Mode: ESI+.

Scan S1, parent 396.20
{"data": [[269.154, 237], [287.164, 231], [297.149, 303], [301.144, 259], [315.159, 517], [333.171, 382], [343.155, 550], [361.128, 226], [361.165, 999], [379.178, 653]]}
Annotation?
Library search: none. Formula: undetermined. It comes off at 6.3 min.

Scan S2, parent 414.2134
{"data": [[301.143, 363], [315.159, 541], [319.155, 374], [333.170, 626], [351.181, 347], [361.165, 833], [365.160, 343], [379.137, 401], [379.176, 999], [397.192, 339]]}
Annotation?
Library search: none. Formula: undetermined. It comes off at 6.3 min.

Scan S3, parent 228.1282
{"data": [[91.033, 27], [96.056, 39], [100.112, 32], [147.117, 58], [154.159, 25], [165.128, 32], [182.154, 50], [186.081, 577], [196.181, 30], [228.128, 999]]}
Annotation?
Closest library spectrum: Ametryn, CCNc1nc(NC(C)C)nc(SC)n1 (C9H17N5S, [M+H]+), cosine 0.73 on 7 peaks; too weak to name it. Formula: undetermined. Low-mass fragments fit 165.128 C11H17O+, 147.117 C11H15+, 100.112 C6H14N+, 96.056 C4H6N3+. It comes off at 6.3 min.

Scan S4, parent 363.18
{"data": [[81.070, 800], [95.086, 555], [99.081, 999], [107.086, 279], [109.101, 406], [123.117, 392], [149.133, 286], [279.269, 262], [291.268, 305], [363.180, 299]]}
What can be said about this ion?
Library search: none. Formula: undetermined. Low-mass fragments fit 149.133 C11H17+, 123.117 C9H15+, 109.101 C8H13+, 107.086 C8H11+, 99.081 C6H11O+, 95.086 C7H11+, 81.070 C6H9+. It comes off at 6.4 min.

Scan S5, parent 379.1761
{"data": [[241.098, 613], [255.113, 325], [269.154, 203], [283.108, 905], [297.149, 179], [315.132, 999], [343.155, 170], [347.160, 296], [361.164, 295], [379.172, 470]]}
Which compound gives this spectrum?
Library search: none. Formula: undetermined. It comes off at 6.4 min.

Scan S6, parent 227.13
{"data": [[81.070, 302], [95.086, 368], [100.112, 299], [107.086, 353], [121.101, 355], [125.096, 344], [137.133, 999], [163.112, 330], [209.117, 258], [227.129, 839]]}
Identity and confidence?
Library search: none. Formula: undetermined. Low-mass fragments fit 163.112 C11H15O+, 137.133 C10H17+, 125.096 C8H13O+, 121.101 C9H13+, 107.086 C8H11+, 100.112 C6H14N+, 95.086 C7H11+, 81.070 C6H9+. It comes off at 6.4 min.

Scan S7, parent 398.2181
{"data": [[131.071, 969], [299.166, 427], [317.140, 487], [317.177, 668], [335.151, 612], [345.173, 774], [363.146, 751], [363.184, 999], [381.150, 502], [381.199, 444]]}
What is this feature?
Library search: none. Formula: undetermined. Low-mass fragments fit 131.071 C6H11O3+. It comes off at 6.4 min.

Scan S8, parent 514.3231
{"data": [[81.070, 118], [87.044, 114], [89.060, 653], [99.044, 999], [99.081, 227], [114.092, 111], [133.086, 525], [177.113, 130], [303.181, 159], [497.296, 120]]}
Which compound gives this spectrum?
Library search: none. Formula: undetermined. Low-mass fragments fit 133.086 C6H13O3+, 114.092 C6H12NO+, 99.081 C6H11O+, 99.044 C5H7O2+, 89.060 C4H9O2+, 87.044 C4H7O2+, 81.070 C6H9+. It comes off at 6.5 min.

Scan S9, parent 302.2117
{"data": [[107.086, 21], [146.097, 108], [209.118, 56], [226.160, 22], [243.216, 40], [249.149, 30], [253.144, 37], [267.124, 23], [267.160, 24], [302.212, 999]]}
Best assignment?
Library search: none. Formula: undetermined. Low-mass fragments fit 146.097 C10H12N+, 107.086 C8H11+. It comes off at 6.5 min.

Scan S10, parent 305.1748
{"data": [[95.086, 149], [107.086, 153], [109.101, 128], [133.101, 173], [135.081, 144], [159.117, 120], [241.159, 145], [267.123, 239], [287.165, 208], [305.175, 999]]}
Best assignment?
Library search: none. Formula: undetermined. Low-mass fragments fit 159.117 C12H15+, 135.081 C9H11O+, 133.101 C10H13+, 109.101 C8H13+, 107.086 C8H11+, 95.086 C7H11+. It comes off at 6.5 min.

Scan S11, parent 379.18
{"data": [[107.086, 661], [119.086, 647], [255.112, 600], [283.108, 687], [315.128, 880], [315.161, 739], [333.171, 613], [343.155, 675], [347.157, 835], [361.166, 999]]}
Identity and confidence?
Reads as metal adduct ion. It comes off at 6.5 min.

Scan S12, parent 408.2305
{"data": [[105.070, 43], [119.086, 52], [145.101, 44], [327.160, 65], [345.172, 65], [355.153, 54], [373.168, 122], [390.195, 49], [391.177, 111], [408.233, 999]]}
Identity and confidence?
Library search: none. Formula: undetermined. Low-mass fragments fit 145.101 C11H13+, 119.086 C9H11+, 105.070 C8H9+. It comes off at 6.6 min.

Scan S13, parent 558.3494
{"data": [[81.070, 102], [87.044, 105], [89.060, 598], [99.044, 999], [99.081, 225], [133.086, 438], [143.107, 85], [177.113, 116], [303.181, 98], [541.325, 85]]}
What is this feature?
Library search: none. Formula: undetermined. Low-mass fragments fit 143.107 C8H15O2+, 133.086 C6H13O3+, 99.081 C6H11O+, 99.044 C5H7O2+, 89.060 C4H9O2+, 87.044 C4H7O2+, 81.070 C6H9+. It comes off at 6.6 min.

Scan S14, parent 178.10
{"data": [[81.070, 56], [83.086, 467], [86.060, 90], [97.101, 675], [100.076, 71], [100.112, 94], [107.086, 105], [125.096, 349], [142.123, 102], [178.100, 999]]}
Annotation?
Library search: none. Formula: undetermined. Low-mass fragments fit 142.123 C8H16NO+, 125.096 C8H13O+, 107.086 C8H11+, 100.112 C6H14N+, 100.076 C5H10NO+, 97.101 C7H13+, 86.060 C4H8NO+, 83.086 C6H11+. It comes off at 6.6 min.

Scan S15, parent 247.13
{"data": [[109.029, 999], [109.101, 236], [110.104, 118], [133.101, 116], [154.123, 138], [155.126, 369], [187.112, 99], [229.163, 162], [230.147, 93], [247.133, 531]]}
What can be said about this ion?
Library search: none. Formula: undetermined. Low-mass fragments fit 133.101 C10H13+, 109.101 C8H13+, 109.029 C6H5O2+. It comes off at 6.6 min.

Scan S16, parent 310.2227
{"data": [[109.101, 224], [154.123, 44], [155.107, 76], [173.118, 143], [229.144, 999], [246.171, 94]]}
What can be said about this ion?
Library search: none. Formula: undetermined. Low-mass fragments fit 109.101 C8H13+. It comes off at 6.6 min.

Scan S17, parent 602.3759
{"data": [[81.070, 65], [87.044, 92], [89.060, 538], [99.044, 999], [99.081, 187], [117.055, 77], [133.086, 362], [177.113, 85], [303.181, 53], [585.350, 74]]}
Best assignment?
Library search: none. Formula: undetermined. Low-mass fragments fit 133.086 C6H13O3+, 117.055 C5H9O3+, 99.081 C6H11O+, 99.044 C5H7O2+, 89.060 C4H9O2+, 87.044 C4H7O2+, 81.070 C6H9+. It comes off at 6.7 min.

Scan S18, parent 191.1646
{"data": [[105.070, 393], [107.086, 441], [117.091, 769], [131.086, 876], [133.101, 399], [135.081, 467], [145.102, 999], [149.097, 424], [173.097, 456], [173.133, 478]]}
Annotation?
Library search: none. Formula: undetermined. Low-mass fragments fit 117.091 C6H13O2+. It comes off at 6.7 min.

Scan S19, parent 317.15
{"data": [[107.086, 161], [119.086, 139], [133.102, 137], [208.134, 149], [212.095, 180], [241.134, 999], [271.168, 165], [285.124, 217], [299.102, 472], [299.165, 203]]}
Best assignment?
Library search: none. Formula: undetermined. Low-mass fragments fit 133.102 C10H13+, 119.086 C9H11+, 107.086 C8H11+. It comes off at 6.7 min.

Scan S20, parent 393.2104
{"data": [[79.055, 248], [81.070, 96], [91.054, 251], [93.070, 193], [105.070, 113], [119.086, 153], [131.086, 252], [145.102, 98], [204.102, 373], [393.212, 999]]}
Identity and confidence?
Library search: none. Formula: undetermined. Low-mass fragments fit 145.102 C11H13+, 131.086 C10H11+, 119.086 C9H11+, 105.070 C8H9+, 93.070 C7H9+, 91.054 C7H7+, 81.070 C6H9+, 79.055 C6H7+. It comes off at 6.8 min.

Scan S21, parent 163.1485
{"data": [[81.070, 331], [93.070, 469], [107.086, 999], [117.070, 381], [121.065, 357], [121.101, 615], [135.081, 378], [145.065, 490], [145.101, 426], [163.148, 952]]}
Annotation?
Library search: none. Formula: undetermined. Low-mass fragments fit 121.101 C9H13+, 107.086 C8H11+, 93.070 C7H9+, 81.070 C6H9+. It comes off at 6.8 min.

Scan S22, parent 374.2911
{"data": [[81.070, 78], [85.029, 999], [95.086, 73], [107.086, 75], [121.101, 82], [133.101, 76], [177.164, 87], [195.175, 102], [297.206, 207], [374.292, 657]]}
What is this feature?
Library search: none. Formula: undetermined. Low-mass fragments fit 133.101 C10H13+, 121.101 C9H13+, 107.086 C8H11+, 95.086 C7H11+, 85.029 C4H5O2+, 81.070 C6H9+. It comes off at 6.8 min.

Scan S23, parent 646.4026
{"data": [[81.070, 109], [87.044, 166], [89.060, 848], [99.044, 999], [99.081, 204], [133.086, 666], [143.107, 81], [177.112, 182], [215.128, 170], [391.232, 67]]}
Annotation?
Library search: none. Formula: undetermined. Low-mass fragments fit 143.107 C8H15O2+, 133.086 C6H13O3+, 99.081 C6H11O+, 99.044 C5H7O2+, 89.060 C4H9O2+, 87.044 C4H7O2+, 81.070 C6H9+. It comes off at 6.8 min.

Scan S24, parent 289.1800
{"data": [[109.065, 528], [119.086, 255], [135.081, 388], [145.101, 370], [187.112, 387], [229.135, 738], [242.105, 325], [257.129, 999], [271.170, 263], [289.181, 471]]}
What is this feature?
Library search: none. Formula: undetermined. Low-mass fragments fit 145.101 C11H13+, 135.081 C9H11O+, 119.086 C9H11+, 109.065 C7H9O+. It comes off at 6.8 min.

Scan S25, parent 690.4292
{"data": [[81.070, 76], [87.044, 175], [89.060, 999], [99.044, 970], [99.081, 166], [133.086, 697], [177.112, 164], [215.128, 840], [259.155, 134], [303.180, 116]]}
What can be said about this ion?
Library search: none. Formula: undetermined. Low-mass fragments fit 133.086 C6H13O3+, 99.081 C6H11O+, 99.044 C5H7O2+, 89.060 C4H9O2+, 87.044 C4H7O2+, 81.070 C6H9+. It comes off at 6.9 min.

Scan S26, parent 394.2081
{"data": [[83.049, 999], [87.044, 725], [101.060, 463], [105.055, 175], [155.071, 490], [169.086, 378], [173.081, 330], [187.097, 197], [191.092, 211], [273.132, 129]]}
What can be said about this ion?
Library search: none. Formula: undetermined. Low-mass fragments fit 173.081 C8H13O4+, 169.086 C9H13O3+, 155.071 C8H11O3+, 105.055 C4H9O3+, 101.060 C5H9O2+, 87.044 C4H7O2+, 83.049 C5H7O+. It comes off at 6.9 min.

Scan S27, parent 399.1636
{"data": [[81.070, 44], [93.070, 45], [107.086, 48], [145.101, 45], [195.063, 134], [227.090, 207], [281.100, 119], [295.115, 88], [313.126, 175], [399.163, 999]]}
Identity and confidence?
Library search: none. Formula: undetermined. Low-mass fragments fit 145.101 C11H13+, 107.086 C8H11+, 93.070 C7H9+, 81.070 C6H9+. It comes off at 6.9 min.

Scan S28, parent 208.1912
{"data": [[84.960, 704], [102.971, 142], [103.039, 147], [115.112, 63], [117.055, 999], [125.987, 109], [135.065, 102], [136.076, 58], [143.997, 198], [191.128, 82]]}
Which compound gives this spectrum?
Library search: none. Formula: undetermined. It comes off at 6.9 min.

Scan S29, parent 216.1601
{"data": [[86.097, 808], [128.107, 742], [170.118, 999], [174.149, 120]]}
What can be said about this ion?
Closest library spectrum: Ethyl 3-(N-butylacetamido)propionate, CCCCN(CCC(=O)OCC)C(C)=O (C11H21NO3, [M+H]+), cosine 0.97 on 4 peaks; too weak to name it. Formula: undetermined. Low-mass fragments fit 174.149 C9H20NO2+, 170.118 C9H16NO2+, 128.107 C7H14NO+, 86.097 C5H12N+. It comes off at 6.9 min.

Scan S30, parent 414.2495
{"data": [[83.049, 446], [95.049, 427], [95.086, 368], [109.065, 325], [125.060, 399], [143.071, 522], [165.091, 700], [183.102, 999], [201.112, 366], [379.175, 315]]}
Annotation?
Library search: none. Formula: undetermined. Low-mass fragments fit 165.091 C10H13O2+, 143.071 C7H11O3+, 125.060 C7H9O2+, 109.065 C7H9O+, 95.086 C7H11+, 95.049 C6H7O+, 83.049 C5H7O+. It comes off at 6.9 min.

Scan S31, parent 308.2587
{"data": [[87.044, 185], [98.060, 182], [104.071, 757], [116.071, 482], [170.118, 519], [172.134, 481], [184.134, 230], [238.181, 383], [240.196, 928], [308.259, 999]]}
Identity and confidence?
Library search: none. Formula: undetermined. Low-mass fragments fit 172.134 C9H18NO2+, 170.118 C9H16NO2+, 116.071 C5H10NO2+, 104.071 C4H10NO2+, 98.060 C5H8NO+, 87.044 C4H7O2+. It comes off at 7.0 min.

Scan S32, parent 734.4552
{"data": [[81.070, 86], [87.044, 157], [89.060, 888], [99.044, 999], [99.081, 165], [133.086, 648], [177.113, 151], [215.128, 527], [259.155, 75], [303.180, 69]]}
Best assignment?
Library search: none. Formula: undetermined. Low-mass fragments fit 133.086 C6H13O3+, 99.081 C6H11O+, 99.044 C5H7O2+, 89.060 C4H9O2+, 87.044 C4H7O2+, 81.070 C6H9+. It comes off at 7.0 min.

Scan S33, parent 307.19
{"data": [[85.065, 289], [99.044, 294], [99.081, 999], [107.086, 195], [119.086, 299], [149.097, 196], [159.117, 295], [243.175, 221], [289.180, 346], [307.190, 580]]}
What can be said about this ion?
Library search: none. Formula: undetermined. Low-mass fragments fit 159.117 C12H15+, 149.097 C10H13O+, 119.086 C9H11+, 107.086 C8H11+, 99.081 C6H11O+, 99.044 C5H7O2+, 85.065 C5H9O+. It comes off at 7.0 min.

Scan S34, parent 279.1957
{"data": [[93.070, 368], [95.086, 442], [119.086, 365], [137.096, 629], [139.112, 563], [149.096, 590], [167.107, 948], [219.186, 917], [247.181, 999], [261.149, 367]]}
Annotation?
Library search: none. Formula: undetermined. Low-mass fragments fit 167.107 C10H15O2+, 149.096 C10H13O+, 139.112 C9H15O+, 137.096 C9H13O+, 119.086 C9H11+, 95.086 C7H11+, 93.070 C7H9+. It comes off at 7.0 min.

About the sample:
Source given for the study: environmental samples
Acquired on: Q Exactive
Sample: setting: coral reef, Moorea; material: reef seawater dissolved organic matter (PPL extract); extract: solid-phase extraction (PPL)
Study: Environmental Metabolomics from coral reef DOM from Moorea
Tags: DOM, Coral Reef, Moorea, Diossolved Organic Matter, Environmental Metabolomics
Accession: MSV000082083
